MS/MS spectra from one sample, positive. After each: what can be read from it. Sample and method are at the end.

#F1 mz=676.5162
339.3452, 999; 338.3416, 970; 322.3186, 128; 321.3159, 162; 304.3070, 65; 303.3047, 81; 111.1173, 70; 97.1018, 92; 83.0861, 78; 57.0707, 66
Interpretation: By mass alone: 111.1173 C8H15+, 97.1018 C7H13+, 83.0861 C6H11+, 57.0707 C4H9+. No confident formula. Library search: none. Retention time: 811 s.

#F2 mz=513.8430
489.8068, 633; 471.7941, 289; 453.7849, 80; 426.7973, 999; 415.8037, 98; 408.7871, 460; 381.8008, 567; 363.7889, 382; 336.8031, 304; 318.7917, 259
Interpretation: Likely inorganic or metal-containing ion. (p = 0.80). Retention time: 812 s.

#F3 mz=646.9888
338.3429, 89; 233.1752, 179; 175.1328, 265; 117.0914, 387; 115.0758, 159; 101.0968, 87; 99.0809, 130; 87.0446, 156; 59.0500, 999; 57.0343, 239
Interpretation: By mass alone: 117.0914 C6H13O2+, 115.0758 C6H11O2+, 101.0968 C6H13O+, 99.0809 C6H11O+, 87.0446 C4H7O2+, 57.0343 C3H5O+. No confident formula. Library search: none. Retention time: 812 s.

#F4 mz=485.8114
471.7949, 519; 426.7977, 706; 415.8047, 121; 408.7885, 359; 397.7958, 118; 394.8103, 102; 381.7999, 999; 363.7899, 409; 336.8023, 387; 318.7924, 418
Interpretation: Likely inorganic or metal-containing ion. (p = 0.80). Retention time: 813 s.

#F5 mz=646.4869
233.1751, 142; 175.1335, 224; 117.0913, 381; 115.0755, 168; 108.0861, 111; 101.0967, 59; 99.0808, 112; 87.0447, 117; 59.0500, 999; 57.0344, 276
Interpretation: By mass alone: 117.0913 C6H13O2+, 115.0755 C6H11O2+, 101.0967 C6H13O+, 99.0808 C6H11O+, 87.0447 C4H7O2+. No confident formula. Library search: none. Retention time: 815 s.

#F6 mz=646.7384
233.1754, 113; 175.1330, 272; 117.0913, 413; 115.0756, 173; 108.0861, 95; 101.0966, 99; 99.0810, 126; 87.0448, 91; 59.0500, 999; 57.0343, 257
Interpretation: By mass alone: 117.0913 C6H13O2+, 115.0756 C6H11O2+, 101.0966 C6H13O+, 99.0810 C6H11O+, 87.0448 C4H7O2+, 57.0343 C3H5O+. No confident formula. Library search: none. Retention time: 815 s.

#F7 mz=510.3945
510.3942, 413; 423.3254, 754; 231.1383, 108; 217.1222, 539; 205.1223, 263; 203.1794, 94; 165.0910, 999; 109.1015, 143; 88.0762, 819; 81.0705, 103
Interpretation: Tentatively CC(C)=CCCC(C)=CCCC(C)=CCCC1(C)CCc2c(CN3CCOCC3)c(O)c(C)c(C)c2O1 or a related isomer (C33H51NO3, [M+H]+). (p = 0.52). Retention time: 816 s.
Ranked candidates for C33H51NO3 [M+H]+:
CC(C)=CCCC(C)=CCCC(C)=CCCC1(C)CCc2c(CN3CCOCC3)c(O)c(C)c(C)c2O1: 0.35
CC(C)=CCCC(C)=CCCC(C)=CCCC1(C)CCc2c3c(c(C)c(C)c2O1)OCN(CCCO)C3: 0.08
CC(=CCCC(C)=CCCC1(C)CCc2c(C)c(O)c(C)c(C)c2O1)CCC=C(C)CN1CCOCC1 (in silico): 0.03
other: 0.54
Assigned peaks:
510.3942 = precursor
231.1383 = C15H19O2+
205.1223 = C13H17O2+
165.0910 = C10H13O2+
109.1015 = C8H13+
88.0762 = C4H10NO+
81.0705 = C6H9+

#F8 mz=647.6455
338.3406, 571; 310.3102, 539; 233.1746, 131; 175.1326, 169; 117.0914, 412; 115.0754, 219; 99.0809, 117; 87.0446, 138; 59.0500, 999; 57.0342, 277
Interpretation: By mass alone: 117.0914 C6H13O2+, 99.0809 C6H11O+, 87.0446 C4H7O2+, 59.0500 C3H7O+, 57.0342 C3H5O+. No confident formula. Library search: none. Retention time: 817 s.

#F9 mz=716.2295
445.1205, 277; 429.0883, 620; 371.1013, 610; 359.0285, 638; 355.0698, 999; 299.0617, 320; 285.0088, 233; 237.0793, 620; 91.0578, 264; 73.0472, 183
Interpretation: Likely siloxane background ion. (p = 0.95). Retention time: 825 s.

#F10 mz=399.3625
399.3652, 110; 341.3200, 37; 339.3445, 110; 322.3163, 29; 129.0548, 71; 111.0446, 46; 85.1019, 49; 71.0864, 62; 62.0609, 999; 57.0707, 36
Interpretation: Best ion formula, uncertain: C28H47O+. This scan alone may not settle the call. Much of the strong signal is not assigned to this ion. Retention time: 828 s.

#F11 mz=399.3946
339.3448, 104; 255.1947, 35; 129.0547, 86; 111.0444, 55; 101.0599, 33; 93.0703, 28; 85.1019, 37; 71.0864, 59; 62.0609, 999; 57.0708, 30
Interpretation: By mass alone: 111.0444 C6H7O2+, 71.0864 C5H11+. No confident formula. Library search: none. Retention time: 830 s.

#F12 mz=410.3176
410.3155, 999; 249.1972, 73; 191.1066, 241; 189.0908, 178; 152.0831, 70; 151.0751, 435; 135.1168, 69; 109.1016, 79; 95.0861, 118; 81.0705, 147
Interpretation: By mass alone: 109.1016 C8H13+, 95.0861 C7H11+, 81.0705 C6H9+. Formula candidates: C26H40N3O+ (49% of fragment height). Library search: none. Retention time: 833 s.

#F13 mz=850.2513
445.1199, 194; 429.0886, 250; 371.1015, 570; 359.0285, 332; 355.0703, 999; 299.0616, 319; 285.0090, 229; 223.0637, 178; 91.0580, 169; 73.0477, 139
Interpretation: Likely siloxane background ion. (p = 0.95). Retention time: 836 s.

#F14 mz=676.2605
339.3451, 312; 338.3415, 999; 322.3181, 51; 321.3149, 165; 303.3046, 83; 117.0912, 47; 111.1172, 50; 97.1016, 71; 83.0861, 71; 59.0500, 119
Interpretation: By mass alone: 111.1172 C8H15+, 97.1016 C7H13+, 83.0861 C6H11+. No confident formula. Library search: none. Retention time: 837 s.

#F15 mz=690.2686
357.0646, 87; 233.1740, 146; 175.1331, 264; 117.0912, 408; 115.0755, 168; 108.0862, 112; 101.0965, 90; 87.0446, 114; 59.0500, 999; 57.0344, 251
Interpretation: By mass alone: 117.0912 C6H13O2+, 115.0755 C6H11O2+, 101.0965 C6H13O+, 87.0446 C4H7O2+, 59.0500 C3H7O+. No confident formula. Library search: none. Retention time: 838 s.

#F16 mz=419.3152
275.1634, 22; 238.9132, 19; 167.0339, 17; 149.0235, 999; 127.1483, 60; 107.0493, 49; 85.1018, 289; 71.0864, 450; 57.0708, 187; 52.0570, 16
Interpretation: Formula candidates: C26H43O4+ (67% of fragment height). The first would be C26H42O4 as [M+H]+. If C26H43O4+: fragments: 149.0235 C8H5O3+, 127.1483 C9H19+, 107.0493 C7H7O+, 85.1018 C6H13+, 71.0864 C5H11+, 57.0708 C4H9+. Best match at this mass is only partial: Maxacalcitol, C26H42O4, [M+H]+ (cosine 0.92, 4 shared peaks). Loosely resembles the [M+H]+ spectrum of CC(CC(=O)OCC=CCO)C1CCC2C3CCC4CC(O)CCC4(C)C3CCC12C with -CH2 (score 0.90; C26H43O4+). Retention time: 843 s.

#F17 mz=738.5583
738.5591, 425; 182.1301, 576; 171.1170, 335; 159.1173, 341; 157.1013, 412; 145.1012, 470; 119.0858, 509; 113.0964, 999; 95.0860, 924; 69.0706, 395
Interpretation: By mass alone: 159.1173 C12H15+, 119.0858 C9H11+, 113.0964 C7H13O+, 95.0860 C7H11+, 69.0706 C5H9+. No confident formula. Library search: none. Retention time: 844 s.

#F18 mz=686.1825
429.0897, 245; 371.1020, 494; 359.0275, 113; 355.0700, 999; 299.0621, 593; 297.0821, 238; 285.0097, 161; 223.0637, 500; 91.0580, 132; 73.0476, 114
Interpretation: Likely siloxane background ion. (p = 0.95). Retention time: 844 s.

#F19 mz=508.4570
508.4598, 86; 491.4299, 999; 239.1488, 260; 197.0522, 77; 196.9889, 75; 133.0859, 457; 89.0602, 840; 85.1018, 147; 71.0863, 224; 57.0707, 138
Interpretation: Composition C28H62NO6+; not identified further. Likely class: Organooxygen compounds. (p = 0.99). Retention time: 847 s.
Assigned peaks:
508.4598 = precursor
85.1018 = C6H13+
71.0863 = C5H11+
57.0707 = C4H9+

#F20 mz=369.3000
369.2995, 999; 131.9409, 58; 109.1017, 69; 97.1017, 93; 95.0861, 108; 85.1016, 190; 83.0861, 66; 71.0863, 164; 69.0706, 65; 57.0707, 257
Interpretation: By mass alone: 109.1017 C8H13+, 97.1017 C7H13+, 95.0861 C7H11+, 85.1016 C6H13+, 83.0861 C6H11+, 71.0863 C5H11+, 69.0706 C5H9+, 57.0707 C4H9+. No confident formula. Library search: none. Retention time: 849 s.

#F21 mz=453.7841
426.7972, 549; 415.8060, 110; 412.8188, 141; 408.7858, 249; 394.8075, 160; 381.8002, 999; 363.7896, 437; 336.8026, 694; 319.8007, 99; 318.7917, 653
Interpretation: Likely inorganic or metal-containing ion. (p = 0.80). Retention time: 851 s.

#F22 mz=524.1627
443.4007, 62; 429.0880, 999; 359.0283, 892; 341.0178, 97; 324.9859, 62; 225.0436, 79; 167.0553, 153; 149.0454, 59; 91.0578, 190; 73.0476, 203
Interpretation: Likely siloxane background ion. (p = 0.95). Retention time: 854 s.

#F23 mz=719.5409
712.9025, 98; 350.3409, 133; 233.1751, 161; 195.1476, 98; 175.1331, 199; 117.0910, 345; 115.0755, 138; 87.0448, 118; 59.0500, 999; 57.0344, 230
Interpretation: By mass alone: 115.0755 C6H11O2+, 87.0448 C4H7O2+. No confident formula. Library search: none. Retention time: 856 s.

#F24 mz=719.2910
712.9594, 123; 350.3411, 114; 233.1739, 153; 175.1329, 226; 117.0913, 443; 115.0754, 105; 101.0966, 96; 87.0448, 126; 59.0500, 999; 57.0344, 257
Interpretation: By mass alone: 117.0913 C6H13O2+, 115.0754 C6H11O2+, 101.0966 C6H13O+, 87.0448 C4H7O2+. No confident formula. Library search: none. Retention time: 856 s.

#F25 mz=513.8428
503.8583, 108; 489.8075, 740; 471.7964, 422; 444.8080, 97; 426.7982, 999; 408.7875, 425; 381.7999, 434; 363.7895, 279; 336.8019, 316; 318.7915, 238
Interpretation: Likely inorganic or metal-containing ion. (p = 0.80). Retention time: 857 s.

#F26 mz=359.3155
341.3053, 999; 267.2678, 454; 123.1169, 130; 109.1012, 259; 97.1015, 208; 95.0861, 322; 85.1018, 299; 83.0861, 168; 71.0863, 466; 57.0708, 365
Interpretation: Likely the lipid MG 18:0 (C21H42O4, [M+H]+). (p = 0.75). Retention time: 861 s.
Assigned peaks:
123.1169 = C9H15+
109.1012 = C8H13+
97.1015 = C7H13+
95.0861 = C7H11+
85.1018 = C6H13+
83.0861 = C6H11+
71.0863 = C5H11+
57.0708 = C4H9+

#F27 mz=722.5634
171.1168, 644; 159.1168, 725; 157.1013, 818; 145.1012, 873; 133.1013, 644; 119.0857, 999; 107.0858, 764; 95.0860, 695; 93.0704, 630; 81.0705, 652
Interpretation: By mass alone: 133.1013 C10H13+, 119.0857 C9H11+, 107.0858 C8H11+, 95.0860 C7H11+, 93.0704 C7H9+, 81.0705 C6H9+. No confident formula. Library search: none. Retention time: 862 s.

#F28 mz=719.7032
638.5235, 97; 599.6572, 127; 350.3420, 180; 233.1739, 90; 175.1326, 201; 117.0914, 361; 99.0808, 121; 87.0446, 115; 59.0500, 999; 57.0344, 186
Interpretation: By mass alone: 117.0914 C6H13O2+, 99.0808 C6H11O+, 87.0446 C4H7O2+. No confident formula. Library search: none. Retention time: 864 s.

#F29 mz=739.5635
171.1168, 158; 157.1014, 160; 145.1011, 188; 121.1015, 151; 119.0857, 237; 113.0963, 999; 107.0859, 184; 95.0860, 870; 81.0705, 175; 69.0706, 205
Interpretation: By mass alone: 157.1014 C12H13+, 121.1015 C9H13+, 119.0857 C9H11+, 113.0963 C7H13O+, 107.0859 C8H11+, 95.0860 C7H11+, 81.0705 C6H9+, 69.0706 C5H9+. No confident formula. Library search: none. Retention time: 865 s.

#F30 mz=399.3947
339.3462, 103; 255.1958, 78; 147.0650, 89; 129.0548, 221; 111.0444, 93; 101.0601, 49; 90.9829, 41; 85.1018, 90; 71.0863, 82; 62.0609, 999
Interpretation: By mass alone: 129.0548 C6H9O3+, 111.0444 C6H7O2+, 85.1018 C6H13+, 71.0863 C5H11+. No confident formula. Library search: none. Retention time: 869 s.

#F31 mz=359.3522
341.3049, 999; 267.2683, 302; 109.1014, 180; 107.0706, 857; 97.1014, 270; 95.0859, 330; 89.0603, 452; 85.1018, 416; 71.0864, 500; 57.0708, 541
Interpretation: Best ion formula, uncertain: C22H47O3+. (p = 0.70). Retention time: 869 s.
Assigned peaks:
109.1014 = C8H13+
107.0706 = C4H11O3+
97.1014 = C7H13+
95.0859 = C7H11+
85.1018 = C6H13+
71.0864 = C5H11+
57.0708 = C4H9+

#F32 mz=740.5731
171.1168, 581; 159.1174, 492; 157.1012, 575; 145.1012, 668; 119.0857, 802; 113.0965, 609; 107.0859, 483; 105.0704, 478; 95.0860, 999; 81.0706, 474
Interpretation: By mass alone: 159.1174 C12H15+, 119.0857 C9H11+, 113.0965 C7H13O+, 107.0859 C8H11+, 105.0704 C8H9+, 95.0860 C7H11+, 81.0706 C6H9+. No confident formula. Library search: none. Retention time: 870 s.

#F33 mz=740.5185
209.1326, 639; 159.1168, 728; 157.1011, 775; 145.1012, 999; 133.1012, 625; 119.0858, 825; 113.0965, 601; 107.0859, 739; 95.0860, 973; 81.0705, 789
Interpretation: By mass alone: 119.0858 C9H11+, 113.0965 C7H13O+, 107.0859 C8H11+, 95.0860 C7H11+, 81.0705 C6H9+. No confident formula. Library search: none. Retention time: 874 s.

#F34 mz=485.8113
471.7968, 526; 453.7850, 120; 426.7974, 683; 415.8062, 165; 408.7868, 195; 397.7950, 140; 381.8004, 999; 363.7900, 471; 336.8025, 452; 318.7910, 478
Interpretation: Likely inorganic or metal-containing ion. (p = 0.80). Retention time: 875 s.

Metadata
Source: Natronolimnobius innermongolicus
MS platform: Q Exactive
Study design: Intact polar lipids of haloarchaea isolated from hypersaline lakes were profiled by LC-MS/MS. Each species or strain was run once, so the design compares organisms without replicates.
Strain: JCM 12255
Material: archaeal cells, intact polar lipids
Project: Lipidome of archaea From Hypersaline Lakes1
Keywords: hypersaline lakes, lipids, archaea, sulfur-respiring haloarchaea
